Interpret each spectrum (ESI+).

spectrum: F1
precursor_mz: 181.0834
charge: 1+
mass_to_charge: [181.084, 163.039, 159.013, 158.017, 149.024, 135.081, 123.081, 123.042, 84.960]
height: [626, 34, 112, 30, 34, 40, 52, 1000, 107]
ion: ["precursor", null, null, null, null, null, "C8H11O+ (loss of H3NaO2)", "C5H8NaO2+ (loss of C3H6O)", null]
Result: Tentative composition C8H14NaO3+. Confidence 0.87.
Chance of each structure for C8H14O3 [M+Na]+: 1-hydroxypropyl 2-methylbut-2-enoate, CC=C(C)C(=O)OC(O)CC 0.27; 4-hydroxy-4-methylheptane-2,6-dione, CC(=O)CC(C)(O)CC(C)=O 0.09; 1-hydroxypropyl 3-methylbut-2-enoate, CCC(O)OC(=O)C=C(C)C 0.07; 6-hydroxy-6-methylheptane-2,4-dione, CC(=O)CC(=O)CC(C)(C)O 0.06; not listed 0.51

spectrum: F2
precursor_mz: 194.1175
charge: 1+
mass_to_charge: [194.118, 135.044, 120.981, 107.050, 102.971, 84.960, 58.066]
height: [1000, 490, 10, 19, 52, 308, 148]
ion: ["precursor", "C8H7O2+ (loss of C3H9N)", null, null, null, null, "C3H8N+"]
Result: [M]+ of C11H16NO2; best candidate, uncertain: (4-carboxyphenyl)methyl-trimethylazanium, C[N+](C)(C)Cc1ccc(C(=O)O)cc1. Confidence 0.53.
Chance of each structure for C11H16NO2 [M]+: (4-carboxyphenyl)methyl-trimethylazanium, C[N+](C)(C)Cc1ccc(C(=O)O)cc1 0.53; (3-carboxyphenyl)methyl-trimethylazanium, C[N+](C)(C)Cc1cccc(C(=O)O)c1 0.05; not listed 0.42

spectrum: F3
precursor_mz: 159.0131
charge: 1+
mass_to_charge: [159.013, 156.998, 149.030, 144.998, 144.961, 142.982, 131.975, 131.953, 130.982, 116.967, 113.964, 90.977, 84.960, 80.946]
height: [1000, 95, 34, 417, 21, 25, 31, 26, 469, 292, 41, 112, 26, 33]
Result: Likely inorganic or metal-containing ion. Confidence 0.80.

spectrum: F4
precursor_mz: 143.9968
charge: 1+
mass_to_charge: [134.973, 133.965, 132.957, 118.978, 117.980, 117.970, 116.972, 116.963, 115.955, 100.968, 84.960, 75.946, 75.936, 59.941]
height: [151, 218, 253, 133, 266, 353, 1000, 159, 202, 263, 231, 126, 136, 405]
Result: Likely inorganic or metal-containing ion. Confidence 0.65.

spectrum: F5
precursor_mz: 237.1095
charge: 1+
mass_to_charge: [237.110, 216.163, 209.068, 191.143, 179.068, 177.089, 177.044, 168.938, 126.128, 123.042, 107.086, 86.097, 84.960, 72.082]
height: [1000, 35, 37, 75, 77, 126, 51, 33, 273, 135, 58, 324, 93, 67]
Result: Precursor loses C2H4O2 to 177.089. By mass alone: 107.086 C8H11+. No formula scored well. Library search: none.

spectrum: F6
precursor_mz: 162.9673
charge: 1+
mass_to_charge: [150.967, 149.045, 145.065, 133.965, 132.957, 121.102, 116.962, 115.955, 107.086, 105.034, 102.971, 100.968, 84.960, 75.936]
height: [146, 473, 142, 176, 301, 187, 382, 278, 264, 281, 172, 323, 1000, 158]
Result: Likely inorganic or metal-containing ion. Confidence 0.80.

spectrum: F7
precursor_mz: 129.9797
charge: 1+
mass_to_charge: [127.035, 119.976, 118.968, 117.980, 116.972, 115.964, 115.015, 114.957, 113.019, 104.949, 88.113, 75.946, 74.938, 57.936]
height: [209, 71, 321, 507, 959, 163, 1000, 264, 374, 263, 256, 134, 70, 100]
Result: Likely inorganic or metal-containing ion. Confidence 0.80.

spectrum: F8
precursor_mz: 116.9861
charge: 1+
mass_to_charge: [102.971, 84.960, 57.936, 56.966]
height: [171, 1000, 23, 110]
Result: Likely inorganic or metal-containing ion. Confidence 0.80.

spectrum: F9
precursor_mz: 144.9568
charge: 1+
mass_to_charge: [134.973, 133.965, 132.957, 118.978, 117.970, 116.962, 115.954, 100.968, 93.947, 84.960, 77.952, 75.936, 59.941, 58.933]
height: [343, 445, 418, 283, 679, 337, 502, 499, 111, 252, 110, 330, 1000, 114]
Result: Likely inorganic or metal-containing ion. Confidence 0.80.

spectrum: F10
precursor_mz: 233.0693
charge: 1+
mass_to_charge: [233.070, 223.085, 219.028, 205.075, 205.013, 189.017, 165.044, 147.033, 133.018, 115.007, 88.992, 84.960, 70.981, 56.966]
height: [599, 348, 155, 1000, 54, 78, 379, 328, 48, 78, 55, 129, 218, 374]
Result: Reads as calcium adduct ion (CaC8H17O5+). Confidence 0.61.

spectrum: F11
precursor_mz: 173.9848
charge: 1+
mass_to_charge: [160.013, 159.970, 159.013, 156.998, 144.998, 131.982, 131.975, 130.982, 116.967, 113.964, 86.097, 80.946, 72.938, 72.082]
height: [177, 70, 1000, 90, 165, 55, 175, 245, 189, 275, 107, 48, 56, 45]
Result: Likely inorganic or metal-containing ion. Confidence 0.80.

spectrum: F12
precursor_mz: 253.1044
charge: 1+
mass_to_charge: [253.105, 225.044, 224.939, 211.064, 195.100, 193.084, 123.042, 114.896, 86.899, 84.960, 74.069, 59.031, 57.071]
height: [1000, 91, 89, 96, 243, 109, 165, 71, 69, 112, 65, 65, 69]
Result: Tentative composition C11H18NaO5+. The call may need more than this one scan.

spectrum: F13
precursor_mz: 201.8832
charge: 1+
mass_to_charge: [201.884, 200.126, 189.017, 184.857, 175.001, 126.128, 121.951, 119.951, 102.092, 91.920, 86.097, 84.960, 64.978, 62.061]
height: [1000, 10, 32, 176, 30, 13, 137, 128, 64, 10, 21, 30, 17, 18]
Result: Likely inorganic or metal-containing ion. Confidence 0.65.

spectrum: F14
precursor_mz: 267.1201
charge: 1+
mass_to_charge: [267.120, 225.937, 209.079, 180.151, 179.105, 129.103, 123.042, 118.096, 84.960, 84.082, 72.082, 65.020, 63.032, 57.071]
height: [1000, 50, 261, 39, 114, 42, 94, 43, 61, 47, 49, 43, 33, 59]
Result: By mass alone: 129.103 C6H13N2O+. Formula candidates: C10H15N6O3+ (score 0.13, explains 44%). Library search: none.

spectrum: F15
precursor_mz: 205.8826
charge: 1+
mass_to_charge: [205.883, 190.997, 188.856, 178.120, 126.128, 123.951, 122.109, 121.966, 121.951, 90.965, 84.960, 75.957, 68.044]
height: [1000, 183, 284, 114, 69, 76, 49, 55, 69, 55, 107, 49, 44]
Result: Precursor loses NH3 to 188.856. No formula scored well. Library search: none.

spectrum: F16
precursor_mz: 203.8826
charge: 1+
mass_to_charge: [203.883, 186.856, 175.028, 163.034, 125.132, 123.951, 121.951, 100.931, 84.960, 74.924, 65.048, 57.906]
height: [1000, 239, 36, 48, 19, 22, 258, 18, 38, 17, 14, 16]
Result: Likely inorganic or metal-containing ion. Confidence 0.65.

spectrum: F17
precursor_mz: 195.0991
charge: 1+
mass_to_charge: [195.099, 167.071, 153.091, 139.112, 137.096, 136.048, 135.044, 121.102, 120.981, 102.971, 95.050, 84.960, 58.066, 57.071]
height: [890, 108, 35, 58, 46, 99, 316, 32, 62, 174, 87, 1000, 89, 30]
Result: By mass alone: 139.112 C9H15O+. No formula scored well. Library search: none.

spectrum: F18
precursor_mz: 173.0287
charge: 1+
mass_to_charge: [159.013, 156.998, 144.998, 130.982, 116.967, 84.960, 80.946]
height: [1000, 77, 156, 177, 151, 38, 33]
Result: Reads as magnesium adduct ion (MgC4H6N4ONa+). Confidence 0.83.

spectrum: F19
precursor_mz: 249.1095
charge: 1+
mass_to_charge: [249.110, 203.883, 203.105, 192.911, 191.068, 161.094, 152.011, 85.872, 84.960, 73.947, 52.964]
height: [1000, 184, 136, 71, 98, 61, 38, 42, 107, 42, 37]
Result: Tentative composition C12H18NaO4+. The call may need more than this one scan.

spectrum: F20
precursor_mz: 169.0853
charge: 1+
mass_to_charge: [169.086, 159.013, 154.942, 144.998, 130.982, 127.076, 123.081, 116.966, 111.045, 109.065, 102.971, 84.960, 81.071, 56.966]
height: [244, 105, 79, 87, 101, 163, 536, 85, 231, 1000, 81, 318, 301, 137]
ion: ["precursor", null, null, null, null, "C7H11O2+ (loss of C2H2O)", "C8H11O+ (loss of CH2O2)", null, "C6H7O2+ (loss of C3H6O)", "C7H9O+ (loss of C2H4O2)", null, null, "C6H9+ (loss of C3H4O3)", null]
Result: Likely formula C9H12O3 ([M+H]+, ion C9H13O3+). Confidence 0.90.
Chance of each structure for C9H12O3 [M+H]+: 3-methyl-2-(3-oxobutyl)-2H-furan-5-one, CC(=O)CCC1OC(=O)C=C1C 0.18; 3,5-dimethyl-5-(2-oxopropyl)furan-2-one, CC(=O)CC1(C)C=C(C)C(=O)O1 0.14; CC(=O)CCC1=C(C)COC1=O (in silico) 0.07; CC(=O)CC1OC(=O)C(C)=C1C (in silico) 0.03; not listed 0.58

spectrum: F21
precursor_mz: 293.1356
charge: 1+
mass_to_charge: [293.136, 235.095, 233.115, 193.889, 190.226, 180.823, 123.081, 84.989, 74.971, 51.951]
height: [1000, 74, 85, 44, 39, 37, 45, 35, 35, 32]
ion: ["precursor", "C11H16NaO4+ (loss of C3H6O)", "C12H18NaO3+ (loss of C2H4O2)", null, null, null, "C8H11O+", "CH2NaO3+", null, null]
Result: Tentative composition C14H22NaO5+. Confidence 0.62.

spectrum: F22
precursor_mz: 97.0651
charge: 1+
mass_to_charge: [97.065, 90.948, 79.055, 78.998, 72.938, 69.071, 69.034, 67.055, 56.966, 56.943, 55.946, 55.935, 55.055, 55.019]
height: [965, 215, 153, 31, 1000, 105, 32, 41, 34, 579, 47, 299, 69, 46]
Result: Tentative composition C6H9O+. The call may need more than this one scan. Much of the strong signal is not assigned to this ion.

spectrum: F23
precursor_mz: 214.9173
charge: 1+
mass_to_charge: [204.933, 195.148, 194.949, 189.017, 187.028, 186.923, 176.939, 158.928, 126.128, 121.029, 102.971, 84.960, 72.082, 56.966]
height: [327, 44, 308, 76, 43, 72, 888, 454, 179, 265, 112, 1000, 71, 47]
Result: Likely inorganic or metal-containing ion. Confidence 0.80.

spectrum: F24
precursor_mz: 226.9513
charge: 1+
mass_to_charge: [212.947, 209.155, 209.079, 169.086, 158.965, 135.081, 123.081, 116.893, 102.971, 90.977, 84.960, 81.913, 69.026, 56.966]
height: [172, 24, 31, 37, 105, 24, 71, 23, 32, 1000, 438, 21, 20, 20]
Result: Likely inorganic or metal-containing ion. Confidence 0.80.

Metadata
MS platform: Q Exactive
Study design: A plate of chemical standards run on a Q Exactive to build reference MS/MS spectra for the GNPS library using the MSMS-Chooser workflow. Each well holds a different standard, so there is no experimental comparison.
Preparation in this study: Chemical standards in a 96-well plate, analysed by LC-MS/MS on a Q Exactive, positive mode (p).
Run type: standard
Method: Q Exactive, positive mode, LC-MS/MS
Title: MSMS-Chooser - GNPS00006
Accession: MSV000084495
